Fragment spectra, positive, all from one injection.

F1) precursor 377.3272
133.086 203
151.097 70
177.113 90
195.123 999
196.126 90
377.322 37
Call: Tentatively 2-[2-[2-(2-tridecoxyethoxy)ethoxy]ethoxy]ethanol, CCCCCCCCCCCCCOCCOCCOCCOCCO or a related isomer (C21H44O5, [M+H]+). Class: Organooxygen compounds. (p = 0.57). Retention time: 431 s.
Chance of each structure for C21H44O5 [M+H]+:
  2-[2-[2-(2-tridecoxyethoxy)ethoxy]ethoxy]ethanol, CCCCCCCCCCCCCOCCOCCOCCOCCO, p=57%
  something else, p=43%
Annotated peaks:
  151.097 C6H15O4+
  195.123 C8H19O5+
  377.322 C21H45O5+ precursor

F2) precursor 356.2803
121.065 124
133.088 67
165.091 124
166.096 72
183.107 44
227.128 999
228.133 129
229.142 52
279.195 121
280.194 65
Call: Tentatively CC(C)(C)CC(C)(C)c1ccc(OCCOCCOCCO)cc1 (C20H34O4, [M+NH4]+). (p = 0.61). Retention time: 350 s.
Chance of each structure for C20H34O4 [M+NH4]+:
  CC(C)(C)CC(C)(C)c1ccc(OCCOCCOCCO)cc1, p=61%
  CCCCCC(C)(C)c1ccc(OCCOCCOCCO)cc1, p=6%
  something else, p=33%
Annotated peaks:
  121.065 C8H9O+
  165.091 C10H13O2+
  227.128 C12H19O4+
  279.195 C17H27O3+ (C3H11NO lost)

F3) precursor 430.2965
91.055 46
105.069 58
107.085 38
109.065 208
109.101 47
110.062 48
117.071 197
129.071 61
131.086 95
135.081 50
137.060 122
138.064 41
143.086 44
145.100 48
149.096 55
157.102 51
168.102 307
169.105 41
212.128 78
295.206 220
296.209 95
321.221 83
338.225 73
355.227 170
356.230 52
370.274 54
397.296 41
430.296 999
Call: Best ion formula, uncertain: C26H40NO4+. (p = 0.63). Retention time: 327 s.
Annotated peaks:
  91.055 C7H7+
  105.069 C8H9+
  107.085 C8H11+
  109.065 C7H9O+
  109.101 C8H13+
  117.071 C9H9+
  129.071 C10H9+
  131.086 C10H11+
  135.081 C9H11O+
  137.060 C8H9O2+
  143.086 C11H11+
  145.100 C11H13+
  149.096 C10H13O+
  157.102 C12H13+
  168.102 C9H14NO2+
  212.128 C11H18NO3+
  295.206 C21H27O+
  321.221 C23H29O+
  338.225 C23H30O2+•
  355.227 C23H31O3+ (C3H9NO lost)
  370.274 C24H36NO2+ (C2H4O2 lost)
  430.296 C26H40NO4+ precursor

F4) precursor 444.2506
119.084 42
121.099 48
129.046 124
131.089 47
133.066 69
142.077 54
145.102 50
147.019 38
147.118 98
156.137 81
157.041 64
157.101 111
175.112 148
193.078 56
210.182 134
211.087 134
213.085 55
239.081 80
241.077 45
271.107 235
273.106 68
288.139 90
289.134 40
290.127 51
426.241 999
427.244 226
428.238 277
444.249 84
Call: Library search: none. No confident formula. Losses from the precursor: H2O to 426.241. Low-mass fragments fit 157.101 C12H13+. Retention time: 289 s.

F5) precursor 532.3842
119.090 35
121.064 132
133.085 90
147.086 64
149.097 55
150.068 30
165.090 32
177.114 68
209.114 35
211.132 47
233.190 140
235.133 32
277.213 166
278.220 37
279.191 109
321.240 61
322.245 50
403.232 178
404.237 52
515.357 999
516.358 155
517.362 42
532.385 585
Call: [M+NH4]+ of C28H50O8, probably CC(C)(C)CC(C)(C)c1ccc(OCCOCCOCCOCCOCCOCCOCCO)cc1. Class: Benzene and substituted derivatives. (p = 0.74). Retention time: 329 s.
Chance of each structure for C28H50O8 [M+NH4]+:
  CC(C)(C)CC(C)(C)c1ccc(OCCOCCOCCOCCOCCOCCOCCO)cc1, p=74%
  CCCCCC(C)(C)c1ccc(OCCOCCOCCOCCOCCOCCOCCO)cc1, p=4%
  something else, p=22%
Annotated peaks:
  121.064 C8H9O+
  211.132 C12H19O3+
  233.190 C16H25O+
  403.232 C20H35O8+
  515.357 C28H51O8+ (NH3 lost)
  532.385 C28H54NO8+ precursor

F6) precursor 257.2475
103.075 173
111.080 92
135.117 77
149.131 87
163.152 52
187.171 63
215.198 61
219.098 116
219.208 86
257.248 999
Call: C16H33O2+; most likely C16H32O2 as [M+H]+. No structure assigned. Retention time: 520 s.

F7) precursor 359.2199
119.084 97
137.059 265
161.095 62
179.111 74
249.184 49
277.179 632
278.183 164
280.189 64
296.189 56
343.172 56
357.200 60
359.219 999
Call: Best ion formula, uncertain: C20H32NaO4+. (p = 0.63). Retention time: 299 s.
Annotated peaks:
  137.059 C8H9O2+
  161.095 C11H13O+
  359.219 C20H32NaO4+ precursor

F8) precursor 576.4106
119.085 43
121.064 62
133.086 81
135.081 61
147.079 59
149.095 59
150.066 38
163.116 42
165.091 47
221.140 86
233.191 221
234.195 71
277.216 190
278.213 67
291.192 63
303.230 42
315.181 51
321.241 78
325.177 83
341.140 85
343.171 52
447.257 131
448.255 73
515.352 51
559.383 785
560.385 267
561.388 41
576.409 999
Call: [M+NH4]+ of C30H54O9, probably Anapoe-X-114, CC(C)(C)CC(C)(C)c1ccc(OCCOCCOCCOCCOCCOCCOCCOCCO)cc1. Class: Benzene and substituted derivatives. (p = 0.71). Retention time: 329 s.
Chance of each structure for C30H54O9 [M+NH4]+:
  Anapoe-X-114, CC(C)(C)CC(C)(C)c1ccc(OCCOCCOCCOCCOCCOCCOCCOCCO)cc1, p=71%
  CCCCCCCCc1ccc(OCCOCCOCCOCCOCCOCCOCCOCCO)cc1, p=4%
  something else, p=25%
Annotated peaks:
  119.085 C9H11+
  121.064 C8H9O+
  133.086 C6H13O3+
  135.081 C9H11O+
  165.091 C10H13O2+
  221.140 C10H21O5+
  233.191 C16H25O+
  277.216 C18H29O2+
  303.230 C20H31O2+
  315.181 C16H27O6+
  447.257 C22H39O9+
  448.255 C21H38NO9+
  559.383 C30H55O9+ (NH3 lost)
  576.409 C30H58NO9+ precursor

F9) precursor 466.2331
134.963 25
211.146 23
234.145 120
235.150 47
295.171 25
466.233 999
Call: Best ion formula, uncertain: C26H32N3O5+. This scan alone may not settle the call. (p = 0.79). Retention time: 289 s.
Annotated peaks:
  234.145 C9H20N3O4+
  466.233 C26H32N3O5+ precursor

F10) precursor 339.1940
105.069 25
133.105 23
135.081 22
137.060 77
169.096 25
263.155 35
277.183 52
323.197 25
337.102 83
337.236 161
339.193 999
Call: Best ion formula, uncertain: C20H28NaO3+. This scan alone may not settle the call. Retention time: 308 s.

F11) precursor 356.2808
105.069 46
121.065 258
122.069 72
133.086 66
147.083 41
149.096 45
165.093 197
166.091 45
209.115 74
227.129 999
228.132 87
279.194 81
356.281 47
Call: Tentatively CC(C)(C)CC(C)(C)c1ccc(OCCOCCOCCO)cc1 (C20H34O4, [M+NH4]+). (p = 0.62). Retention time: 355 s.
Chance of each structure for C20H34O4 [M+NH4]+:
  CC(C)(C)CC(C)(C)c1ccc(OCCOCCOCCO)cc1, p=62%
  CCCCCC(C)(C)c1ccc(OCCOCCOCCO)cc1, p=6%
  something else, p=32%
Annotated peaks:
  105.069 C8H9+
  121.065 C8H9O+
  149.096 C10H13O+
  227.129 C12H19O4+
  279.194 C17H27O3+ (C3H11NO lost)
  356.281 C20H38NO4+ precursor

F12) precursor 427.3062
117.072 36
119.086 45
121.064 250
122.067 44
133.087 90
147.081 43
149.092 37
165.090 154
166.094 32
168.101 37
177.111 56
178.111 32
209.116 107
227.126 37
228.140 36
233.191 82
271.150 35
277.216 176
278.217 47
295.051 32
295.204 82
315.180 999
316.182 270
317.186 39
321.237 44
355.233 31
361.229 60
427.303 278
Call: [M+H]+ of C24H42O6, probably CC(C)(C)CC(C)(C)c1ccc(OCCOCCOCCOCCOCCO)cc1. Class: Benzene and substituted derivatives. (p = 0.71). Retention time: 332 s.
Chance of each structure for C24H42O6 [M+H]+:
  CC(C)(C)CC(C)(C)c1ccc(OCCOCCOCCOCCOCCO)cc1, p=71%
  something else, p=29%
Annotated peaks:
  119.086 C9H11+
  121.064 C8H9O+
  147.081 C10H11O+
  165.090 C10H13O2+
  209.116 C12H17O3+
  233.191 C16H25O+
  277.216 C18H29O2+
  295.204 C21H27O+
  315.180 C16H27O6+
  427.303 C24H43O6+ precursor

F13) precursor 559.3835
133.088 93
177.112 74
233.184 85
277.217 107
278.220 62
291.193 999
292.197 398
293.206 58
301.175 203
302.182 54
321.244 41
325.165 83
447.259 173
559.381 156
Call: Ion formula C30H55O9+; adduct and structure open. This scan alone may not settle the call. Some main peaks are unassigned, so the spectrum may be mixed. Retention time: 329 s.

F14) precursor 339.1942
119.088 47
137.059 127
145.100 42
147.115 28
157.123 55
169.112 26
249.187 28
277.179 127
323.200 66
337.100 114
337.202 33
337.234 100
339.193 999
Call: Best ion formula, uncertain: C20H28NaO3+. This scan alone may not settle the call. Retention time: 309 s.

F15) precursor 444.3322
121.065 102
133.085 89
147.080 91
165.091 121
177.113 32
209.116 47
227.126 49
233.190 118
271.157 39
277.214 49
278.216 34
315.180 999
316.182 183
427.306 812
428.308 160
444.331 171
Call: [M+NH4]+ of C24H42O6, probably CC(C)(C)CC(C)(C)c1ccc(OCCOCCOCCOCCOCCO)cc1. Class: Benzene and substituted derivatives. (p = 0.75). Retention time: 332 s.
Chance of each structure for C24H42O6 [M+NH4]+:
  CC(C)(C)CC(C)(C)c1ccc(OCCOCCOCCOCCOCCO)cc1, p=75%
  CCCCCC(C)(C)c1ccc(OCCOCCOCCOCCOCCO)cc1, p=5%
  something else, p=20%
Annotated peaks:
  121.065 C8H9O+
  147.080 C10H11O+
  165.091 C10H13O2+
  209.116 C12H17O3+
  233.190 C16H25O+
  315.180 C16H27O6+
  427.306 C24H43O6+ (NH3 lost)
  444.331 C24H46NO6+ precursor

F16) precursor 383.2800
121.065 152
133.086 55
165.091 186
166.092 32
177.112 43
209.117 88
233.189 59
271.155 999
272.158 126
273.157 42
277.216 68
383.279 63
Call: Tentatively Triton X-45(n=4), CC(C)(C)CC(C)(C)c1ccc(OCCOCCOCCOCCO)cc1 (C22H38O5, [M+H]+). Class: Benzene and substituted derivatives. (p = 0.70). Retention time: 332 s.
Chance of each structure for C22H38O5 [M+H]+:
  Triton X-45(n=4), CC(C)(C)CC(C)(C)c1ccc(OCCOCCOCCOCCO)cc1, p=70%
  CCCCCC(C)(C)c1ccc(OCCOCCOCCOCCO)cc1, p=4%
  something else, p=26%
Annotated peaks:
  121.065 C8H9O+
  165.091 C10H13O2+
  209.117 C12H17O3+
  233.189 C16H25O+
  271.155 C14H23O5+
  277.216 C18H29O2+
  383.279 C22H39O5+ precursor

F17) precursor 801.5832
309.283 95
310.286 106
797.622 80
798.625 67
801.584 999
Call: Best ion formula, uncertain: C46H82NaO9+. Another ion of the same compound would help confirm this. Retention time: 736 s.

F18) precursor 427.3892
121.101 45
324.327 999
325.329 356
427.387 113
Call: Tentatively carboxymethyl-dimethyl-[3-(octadecanoylamino)propyl]azanium, CCCCCCCCCCCCCCCCCC(=O)NCCC[N+](C)(C)CC(=O)[O-] or a related isomer (C25H50N2O3, [M+H]+). This scan alone may not settle the call. (p = 0.55). Retention time: 382 s.
Chance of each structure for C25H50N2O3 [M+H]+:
  carboxymethyl-dimethyl-[3-(octadecanoylamino)propyl]azanium, CCCCCCCCCCCCCCCCCC(=O)NCCC[N+](C)(C)CC(=O)[O-], p=55%
  CC(C)CCCCCCCCCCCCCCC(=O)NCCC[N+](C)(C)CC(=O)[O-], p=4%
  something else, p=41%
Annotated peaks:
  121.101 C9H13+
  324.327 C21H42NO+
  427.387 C25H51N2O3+ precursor

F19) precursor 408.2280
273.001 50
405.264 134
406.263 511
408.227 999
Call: Best ion formula, uncertain: C24H30N3O3+. Retention time: 358 s.

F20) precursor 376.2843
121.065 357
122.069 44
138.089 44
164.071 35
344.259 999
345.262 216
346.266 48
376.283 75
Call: Best ion formula, uncertain: C23H38NO3+. This scan alone may not settle the call. (p = 0.85). Retention time: 312 s.
Annotated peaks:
  121.065 C8H9O+
  344.259 C22H34NO2+ (CH4O lost)
  376.283 C23H38NO3+ precursor

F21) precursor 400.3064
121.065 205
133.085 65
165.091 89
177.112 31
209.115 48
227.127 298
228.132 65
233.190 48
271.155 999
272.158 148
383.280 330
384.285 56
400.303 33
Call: Tentatively Triton X-45(n=4), CC(C)(C)CC(C)(C)c1ccc(OCCOCCOCCOCCO)cc1 (C22H38O5, [M+NH4]+). Class: Benzene and substituted derivatives. (p = 0.67). Retention time: 335 s.
Chance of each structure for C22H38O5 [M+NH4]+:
  Triton X-45(n=4), CC(C)(C)CC(C)(C)c1ccc(OCCOCCOCCOCCO)cc1, p=67%
  CCCCCC(C)(C)c1ccc(OCCOCCOCCOCCO)cc1, p=3%
  something else, p=30%
Annotated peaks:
  121.065 C8H9O+
  165.091 C10H13O2+
  227.127 C12H19O4+
  271.155 C14H23O5+
  383.280 C22H39O5+ (NH3 lost)
  400.303 C22H42NO5+ precursor

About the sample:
Organism or sample type: Cyanobacteria
Instrument: maXis
Study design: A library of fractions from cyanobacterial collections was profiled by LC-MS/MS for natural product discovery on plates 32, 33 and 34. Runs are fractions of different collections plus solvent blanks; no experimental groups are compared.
Title: Cyanobacteria Plate 32 33 34
Accession: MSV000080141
